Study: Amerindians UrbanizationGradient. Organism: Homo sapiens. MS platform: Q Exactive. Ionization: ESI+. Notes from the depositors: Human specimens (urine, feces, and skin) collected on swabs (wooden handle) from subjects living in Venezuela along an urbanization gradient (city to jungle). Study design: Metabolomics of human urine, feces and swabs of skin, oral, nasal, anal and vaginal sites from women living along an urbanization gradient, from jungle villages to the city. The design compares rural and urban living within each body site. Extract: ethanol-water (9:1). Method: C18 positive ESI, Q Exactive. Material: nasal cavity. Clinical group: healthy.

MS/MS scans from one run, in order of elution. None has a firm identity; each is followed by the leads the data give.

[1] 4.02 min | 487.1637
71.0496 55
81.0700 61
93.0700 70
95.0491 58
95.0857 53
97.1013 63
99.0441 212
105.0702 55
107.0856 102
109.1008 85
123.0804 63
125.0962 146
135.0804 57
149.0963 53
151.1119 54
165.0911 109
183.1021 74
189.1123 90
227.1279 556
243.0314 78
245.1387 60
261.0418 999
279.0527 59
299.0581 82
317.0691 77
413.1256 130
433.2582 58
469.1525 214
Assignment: Precursor loses H2O to 469.1525. Formula candidates: C22H31O10S+, score 0.72. Assuming C22H31O10S+: fragment formulas: 469.1525 C22H29O9S+, 413.1256 C19H25O8S+, 317.0691 C13H17O7S+, 299.0581 C13H15O6S+, 279.0527 C10H15O7S+, 261.0418 C10H13O6S+, 245.1387 C12H21O5+, 243.0314 C10H11O5S+, 227.1279 C12H19O4+, 189.1123 C9H17O4+, 183.1021 C10H15O3+, 165.0911 C10H13O2+, 151.1119 C10H15O+, 149.0963 C10H13O+, 135.0804 C9H11O+, 109.1008 C8H13+, 107.0856 C8H11+, 105.0702 C8H9+, 99.0441 C5H7O2+, 97.1013 C7H13+, 95.0857 C7H11+, 95.0491 C6H7O+, 93.0700 C7H9+, 81.0700 C6H9+, 71.0496 C4H7O+. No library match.

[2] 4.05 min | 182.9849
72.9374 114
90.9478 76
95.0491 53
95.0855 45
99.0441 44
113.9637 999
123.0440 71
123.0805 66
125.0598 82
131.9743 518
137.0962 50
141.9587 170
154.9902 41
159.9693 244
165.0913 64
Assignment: Probably not a sample metabolite as such: iron adduct ion, FeC5H7N2O2+. A better scan would help confirm this. (p = 0.92)

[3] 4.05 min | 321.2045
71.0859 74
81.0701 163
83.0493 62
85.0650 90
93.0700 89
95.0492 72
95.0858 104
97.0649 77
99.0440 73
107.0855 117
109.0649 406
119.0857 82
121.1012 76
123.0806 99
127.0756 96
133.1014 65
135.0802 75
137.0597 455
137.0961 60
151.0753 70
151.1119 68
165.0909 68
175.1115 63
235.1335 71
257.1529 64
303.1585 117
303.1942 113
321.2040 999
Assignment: Ion C19H29O4+, likely [M+H]+ of C19H28O4; structure open. (p = 0.79).
Fragment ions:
- m/z 71.0859 C5H11+
- m/z 81.0701 C6H9+
- m/z 83.0493 C5H7O+
- m/z 85.0650 C5H9O+
- m/z 93.0700 C7H9+
- m/z 95.0492 C6H7O+
- m/z 95.0858 C7H11+
- m/z 97.0649 C6H9O+
- m/z 99.0440 C5H7O2+
- m/z 107.0855 C8H11+
- m/z 109.0649 C7H9O+
- m/z 119.0857 C9H11+
- m/z 127.0756 C7H11O2+
- m/z 135.0802 C9H11O+
- m/z 137.0597 C8H9O2+
- m/z 137.0961 C9H13O+
- m/z 151.0753 C9H11O2+
- m/z 151.1119 C10H15O+
- m/z 165.0909 C10H13O2+
- m/z 175.1115 C12H15O+
- m/z 235.1335 C14H19O3+ (loss of C5H10O)
- m/z 257.1529 C17H21O2+ (loss of C2H8O2)
- m/z 303.1942 C19H27O3+ (loss of H2O)
- m/z 321.2040 C19H29O4+ (precursor)

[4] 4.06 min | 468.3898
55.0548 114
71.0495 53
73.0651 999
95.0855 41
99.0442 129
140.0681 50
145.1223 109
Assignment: Ion formula probably C24H54NO7+. (p = 0.61).
Ranked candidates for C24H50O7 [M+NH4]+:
- 0.49 OCCCCOCCCCOCCCCOCCCCOCCCCOCCCCO
- 0.51 none of these
Fragment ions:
- m/z 55.0548 C4H7+
- m/z 71.0495 C4H7O+
- m/z 73.0651 C4H9O+
- m/z 95.0855 C7H11+
- m/z 99.0442 C5H7O2+
- m/z 145.1223 C8H17O2+

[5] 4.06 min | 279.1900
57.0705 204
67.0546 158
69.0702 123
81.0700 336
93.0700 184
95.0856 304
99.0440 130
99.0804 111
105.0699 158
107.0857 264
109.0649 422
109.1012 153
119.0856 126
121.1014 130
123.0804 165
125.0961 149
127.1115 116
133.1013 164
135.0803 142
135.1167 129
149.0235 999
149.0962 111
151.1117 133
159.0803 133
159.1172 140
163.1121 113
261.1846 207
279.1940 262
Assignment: Low-mass fragments fit 159.1172 C12H15+, 135.1167 C10H15+, 119.0856 C9H11+, 109.1012 C8H13+, 107.0857 C8H11+, 105.0699 C8H9+, 95.0856 C7H11+, 93.0700 C7H9+, 81.0700 C6H9+, 69.0702 C5H9+, 67.0546 C5H7+, 57.0705 C4H9+. Formula: undetermined. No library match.

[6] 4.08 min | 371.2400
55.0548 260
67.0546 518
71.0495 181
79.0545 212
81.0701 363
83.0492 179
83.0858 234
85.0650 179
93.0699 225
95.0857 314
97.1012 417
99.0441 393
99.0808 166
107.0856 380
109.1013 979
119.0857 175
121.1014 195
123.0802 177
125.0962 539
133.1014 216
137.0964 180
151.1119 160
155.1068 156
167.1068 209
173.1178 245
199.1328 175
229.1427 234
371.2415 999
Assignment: Ion formula probably C20H35O6+. Another ion of the same compound would help confirm this. (p = 0.82).
Fragment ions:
- m/z 55.0548 C4H7+
- m/z 67.0546 C5H7+
- m/z 71.0495 C4H7O+
- m/z 79.0545 C6H7+
- m/z 81.0701 C6H9+
- m/z 83.0492 C5H7O+
- m/z 83.0858 C6H11+
- m/z 85.0650 C5H9O+
- m/z 93.0699 C7H9+
- m/z 95.0857 C7H11+
- m/z 97.1012 C7H13+
- m/z 99.0441 C5H7O2+
- m/z 99.0808 C6H11O+
- m/z 107.0856 C8H11+
- m/z 109.1013 C8H13+
- m/z 119.0857 C9H11+
- m/z 137.0964 C9H13O+
- m/z 151.1119 C10H15O+
- m/z 155.1068 C9H15O2+
- m/z 167.1068 C10H15O2+
- m/z 173.1178 C9H17O3+
- m/z 199.1328 C11H19O3+
- m/z 229.1427 C12H21O4+
- m/z 371.2415 C20H35O6+ (precursor)

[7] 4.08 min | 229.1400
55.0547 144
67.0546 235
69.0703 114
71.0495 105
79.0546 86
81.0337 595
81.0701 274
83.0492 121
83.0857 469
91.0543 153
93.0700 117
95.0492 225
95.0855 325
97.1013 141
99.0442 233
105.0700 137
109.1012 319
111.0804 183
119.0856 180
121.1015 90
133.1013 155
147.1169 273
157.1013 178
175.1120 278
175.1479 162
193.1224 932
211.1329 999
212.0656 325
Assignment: Formula: undetermined. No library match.

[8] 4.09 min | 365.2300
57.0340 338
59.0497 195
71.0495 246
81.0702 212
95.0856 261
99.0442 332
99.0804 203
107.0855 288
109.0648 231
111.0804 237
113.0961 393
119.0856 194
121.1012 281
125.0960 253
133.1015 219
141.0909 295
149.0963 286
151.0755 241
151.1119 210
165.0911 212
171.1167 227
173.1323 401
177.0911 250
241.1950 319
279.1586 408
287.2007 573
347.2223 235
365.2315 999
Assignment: Ion formula probably C21H33O5+. A better scan would help confirm this. (p = 0.68).
Ranked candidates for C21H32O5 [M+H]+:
- 0.15 CC(C)=CCC(O)C1(O)C(O)=C(C(=O)CC(C)C)C(=O)C1CC=C(C)C
- 0.08 CCC(C)C(=O)C1=C(O)C(O)(C(O)CC=C(C)C)C(CC=C(C)C)C1=O
- 0.03 CC(C)=CCC1=C(O)C(O)(CCC(C)C)C(=O)C(C(=O)CC(C)C)=C1O
- 0.74 none of these
Fragment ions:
- m/z 57.0340 C3H5O+
- m/z 59.0497 C3H7O+
- m/z 71.0495 C4H7O+
- m/z 81.0702 C6H9+
- m/z 95.0856 C7H11+
- m/z 99.0442 C5H7O2+
- m/z 99.0804 C6H11O+
- m/z 107.0855 C8H11+
- m/z 109.0648 C7H9O+
- m/z 111.0804 C7H11O+
- m/z 113.0961 C7H13O+
- m/z 119.0856 C9H11+
- m/z 141.0909 C8H13O2+
- m/z 149.0963 C10H13O+
- m/z 151.0755 C9H11O2+
- m/z 151.1119 C10H15O+
- m/z 165.0911 C10H13O2+
- m/z 171.1167 C13H15+
- m/z 173.1323 C13H17+
- m/z 177.0911 C11H13O2+
- m/z 241.1950 C18H25+
- m/z 279.1586 C16H23O4+ (loss of C5H10O)
- m/z 287.2007 C19H27O2+ (loss of C2H6O3)
- m/z 347.2223 C21H31O4+ (loss of H2O)
- m/z 365.2315 C21H33O5+ (precursor)

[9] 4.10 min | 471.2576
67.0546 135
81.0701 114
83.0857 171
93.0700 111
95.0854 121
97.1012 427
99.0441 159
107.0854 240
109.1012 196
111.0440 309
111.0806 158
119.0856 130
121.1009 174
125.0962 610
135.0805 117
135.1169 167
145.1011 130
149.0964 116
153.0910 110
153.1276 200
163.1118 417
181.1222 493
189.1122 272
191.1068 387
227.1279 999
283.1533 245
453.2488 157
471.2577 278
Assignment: Ion formula probably C24H39O9+. (p = 0.88).
Fragment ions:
- m/z 67.0546 C5H7+
- m/z 81.0701 C6H9+
- m/z 83.0857 C6H11+
- m/z 93.0700 C7H9+
- m/z 95.0854 C7H11+
- m/z 97.1012 C7H13+
- m/z 99.0441 C5H7O2+
- m/z 107.0854 C8H11+
- m/z 109.1012 C8H13+
- m/z 111.0440 C6H7O2+
- m/z 111.0806 C7H11O+
- m/z 119.0856 C9H11+
- m/z 135.0805 C9H11O+
- m/z 135.1169 C10H15+
- m/z 145.1011 C11H13+
- m/z 149.0964 C10H13O+
- m/z 153.0910 C9H13O2+
- m/z 153.1276 C10H17O+
- m/z 163.1118 C11H15O+
- m/z 181.1222 C11H17O2+
- m/z 189.1122 C9H17O4+
- m/z 191.1068 C12H15O2+
- m/z 227.1279 C12H19O4+
- m/z 283.1533 C15H23O5+
- m/z 453.2488 C24H37O8+ (loss of H2O)
- m/z 471.2577 C24H39O9+ (precursor)

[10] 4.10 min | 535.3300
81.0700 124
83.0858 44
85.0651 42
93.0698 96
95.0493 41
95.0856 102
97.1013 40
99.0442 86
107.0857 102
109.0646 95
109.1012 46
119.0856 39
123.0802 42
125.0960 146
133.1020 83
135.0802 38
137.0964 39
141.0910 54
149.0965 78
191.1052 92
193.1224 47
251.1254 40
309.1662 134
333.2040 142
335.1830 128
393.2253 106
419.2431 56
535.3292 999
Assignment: Low-mass fragments fit 119.0856 C9H11+, 109.1012 C8H13+, 107.0857 C8H11+, 97.1013 C7H13+, 95.0856 C7H11+, 93.0698 C7H9+, 83.0858 C6H11+, 81.0700 C6H9+. Formula: undetermined. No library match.

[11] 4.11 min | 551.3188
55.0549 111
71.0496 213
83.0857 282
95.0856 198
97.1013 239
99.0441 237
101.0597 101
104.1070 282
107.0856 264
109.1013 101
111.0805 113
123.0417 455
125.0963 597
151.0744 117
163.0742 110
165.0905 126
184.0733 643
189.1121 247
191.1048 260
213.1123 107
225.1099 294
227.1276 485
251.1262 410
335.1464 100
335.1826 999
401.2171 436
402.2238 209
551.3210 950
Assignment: Low-mass fragments fit 109.1013 C8H13+, 107.0856 C8H11+, 104.1070 C5H14NO+, 97.1013 C7H13+, 95.0856 C7H11+, 83.0857 C6H11+, 71.0496 C4H7O+, 55.0549 C4H7+. Formula: undetermined. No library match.

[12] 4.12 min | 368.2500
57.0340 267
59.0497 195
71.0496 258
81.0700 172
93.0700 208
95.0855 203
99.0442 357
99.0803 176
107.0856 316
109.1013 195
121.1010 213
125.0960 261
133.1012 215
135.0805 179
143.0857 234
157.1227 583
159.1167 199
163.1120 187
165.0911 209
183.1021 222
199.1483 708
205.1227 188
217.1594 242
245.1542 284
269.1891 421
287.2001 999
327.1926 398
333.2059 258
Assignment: Low-mass fragments fit 159.1167 C12H15+, 143.0857 C11H11+, 109.1013 C8H13+, 107.0856 C8H11+, 95.0855 C7H11+, 93.0700 C7H9+, 81.0700 C6H9+, 59.0497 C3H7O+, 57.0340 C3H5O+. Formula: undetermined. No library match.

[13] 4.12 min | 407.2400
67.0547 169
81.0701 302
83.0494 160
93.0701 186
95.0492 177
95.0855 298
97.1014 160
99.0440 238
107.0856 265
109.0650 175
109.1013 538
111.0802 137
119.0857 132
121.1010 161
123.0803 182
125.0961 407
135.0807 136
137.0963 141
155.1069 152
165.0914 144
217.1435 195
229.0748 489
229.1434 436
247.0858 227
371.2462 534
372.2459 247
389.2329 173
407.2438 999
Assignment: Low-mass fragments fit 119.0857 C9H11+, 109.1013 C8H13+, 107.0856 C8H11+, 97.1014 C7H13+, 95.0855 C7H11+, 93.0701 C7H9+, 81.0701 C6H9+, 67.0547 C5H7+. Formula: undetermined. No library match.

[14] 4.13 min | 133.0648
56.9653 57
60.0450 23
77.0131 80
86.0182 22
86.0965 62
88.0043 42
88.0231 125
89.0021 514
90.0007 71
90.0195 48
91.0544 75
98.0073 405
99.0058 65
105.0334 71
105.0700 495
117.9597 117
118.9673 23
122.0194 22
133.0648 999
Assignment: Precursor loses CO to 105.0700, C2H4 to 105.0334, C2H2O to 91.0544. Low-mass fragments fit 105.0700 C8H9+, 91.0544 C7H7+, 86.0965 C5H12N+. Formula: undetermined. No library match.

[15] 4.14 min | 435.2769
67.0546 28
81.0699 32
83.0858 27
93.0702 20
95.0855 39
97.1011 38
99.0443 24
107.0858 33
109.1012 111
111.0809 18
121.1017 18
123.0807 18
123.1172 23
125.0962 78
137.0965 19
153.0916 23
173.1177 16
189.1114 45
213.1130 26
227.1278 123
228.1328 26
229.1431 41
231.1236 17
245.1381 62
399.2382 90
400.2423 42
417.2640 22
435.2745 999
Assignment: Low-mass fragments fit 123.1172 C9H15+, 109.1012 C8H13+, 107.0858 C8H11+, 97.1011 C7H13+, 95.0855 C7H11+, 93.0702 C7H9+, 83.0858 C6H11+, 81.0699 C6H9+, 67.0546 C5H7+. Formula: undetermined. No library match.

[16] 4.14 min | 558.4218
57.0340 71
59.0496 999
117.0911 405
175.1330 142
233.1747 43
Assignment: [M+NH4]+ of C27H56O10, probably PPG (9), CC(O)COC(C)COC(C)COC(C)COC(C)COC(C)COC(C)COC(C)COC(C)CO. Likely class: Organooxygen compounds. (p = 0.90).
Ranked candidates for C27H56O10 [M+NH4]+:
- 0.90 PPG (9), CC(O)COC(C)COC(C)COC(C)COC(C)COC(C)COC(C)COC(C)COC(C)CO
- 0.10 none of these
Fragment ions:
- m/z 57.0340 C3H5O+
- m/z 59.0496 C3H7O+
- m/z 117.0911 C6H13O2+
- m/z 175.1330 C9H19O3+
- m/z 233.1747 C12H25O4+

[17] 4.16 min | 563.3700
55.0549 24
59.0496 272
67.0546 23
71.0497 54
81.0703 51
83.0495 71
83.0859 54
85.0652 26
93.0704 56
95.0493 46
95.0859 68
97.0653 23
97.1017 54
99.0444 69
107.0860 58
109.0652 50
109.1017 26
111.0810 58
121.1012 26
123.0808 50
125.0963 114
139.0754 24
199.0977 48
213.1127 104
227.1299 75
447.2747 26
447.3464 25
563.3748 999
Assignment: Low-mass fragments fit 111.0810 C7H11O+, 109.1017 C8H13+, 107.0860 C8H11+, 97.1017 C7H13+, 97.0653 C6H9O+, 95.0859 C7H11+, 93.0704 C7H9+, 83.0859 C6H11+, 81.0703 C6H9+, 71.0497 C4H7O+, 67.0546 C5H7+, 59.0496 C3H7O+, 55.0549 C4H7+. Formula candidates: C31H51N2O7+, score 0.15; C36H51O5+, score 0.10. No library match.

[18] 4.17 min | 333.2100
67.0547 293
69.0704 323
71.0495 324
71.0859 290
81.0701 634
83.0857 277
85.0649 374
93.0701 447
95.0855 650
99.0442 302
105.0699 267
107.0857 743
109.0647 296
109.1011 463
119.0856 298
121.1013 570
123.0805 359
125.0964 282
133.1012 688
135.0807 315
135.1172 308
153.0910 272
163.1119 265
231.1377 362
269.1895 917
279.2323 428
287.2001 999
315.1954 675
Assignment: Low-mass fragments fit 135.1172 C10H15+, 119.0856 C9H11+, 109.1011 C8H13+, 107.0857 C8H11+, 105.0699 C8H9+, 95.0855 C7H11+, 93.0701 C7H9+, 83.0857 C6H11+, 81.0701 C6H9+, 71.0859 C5H11+, 69.0704 C5H9+, 67.0547 C5H7+. Formula: undetermined. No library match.

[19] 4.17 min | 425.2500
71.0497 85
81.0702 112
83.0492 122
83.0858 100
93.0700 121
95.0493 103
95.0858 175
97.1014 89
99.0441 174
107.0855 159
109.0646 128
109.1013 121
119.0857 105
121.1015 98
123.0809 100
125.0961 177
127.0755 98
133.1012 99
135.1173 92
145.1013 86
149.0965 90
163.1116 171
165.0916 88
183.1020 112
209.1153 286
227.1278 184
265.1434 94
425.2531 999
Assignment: Ion C21H38NaO7+, likely [M+Na]+ of C21H38O7; structure open. A better scan would help confirm this. (p = 0.72).
Fragment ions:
- m/z 71.0497 C4H7O+
- m/z 81.0702 C6H9+
- m/z 83.0492 C5H7O+
- m/z 83.0858 C6H11+
- m/z 93.0700 C7H9+
- m/z 95.0493 C6H7O+
- m/z 95.0858 C7H11+
- m/z 97.1014 C7H13+
- m/z 99.0441 C5H7O2+
- m/z 107.0855 C8H11+
- m/z 109.0646 C7H9O+
- m/z 109.1013 C8H13+
- m/z 119.0857 C9H11+
- m/z 127.0755 C7H11O2+
- m/z 135.1173 C10H15+
- m/z 145.1013 C11H13+
- m/z 149.0965 C10H13O+
- m/z 163.1116 C11H15O+
- m/z 165.0916 C10H13O2+
- m/z 183.1020 C10H15O3+
- m/z 209.1153 C10H18NaO3+
- m/z 227.1278 C12H19O4+
- m/z 425.2531 C21H38NaO7+ (precursor)
